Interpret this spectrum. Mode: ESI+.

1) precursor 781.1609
419.0766[100] C23H15O8+, 281.0448[55] C16H9O5+, 391.0814[34] C22H15O7+, 420.0785[25], 139.0390[14] C7H7O3+, 265.0491[14] C16H9O4+, 269.0469[14], 282.0484[11], 392.0864[9], 401.0652[7] C23H13O7+, 153.0190[7] C7H5O4+, 241.0500[7] C14H9O4+, 253.0507[7] C15H9O4+, 293.0450[5] C17H9O5+.
Ion C37H33O19+, likely [M+H]+ of C37H32O19; structure open. Confidence 0.75. Retention 265 s.
Structure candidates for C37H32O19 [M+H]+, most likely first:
O=C(C=Cc1cc(O)c(O)c2c(O)c(=O)cc(C3Oc4cc(O)cc(O)c4CC3OC(=O)c3cc(O)c(O)c(O)c3)cc12)OC1CC(O)(C(=O)O)CC(O)C1O (41%)
something else (59%)

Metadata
Source given for the study: food metagenome
MS platform: maXis
Run details: extract: ethanol extraction; method: C18 RP-UHPLC, positive mode, Bruker maXis Impact; material: blueberry kombucha (homemade); beverage category: kombucha
Study: GFOP beverage
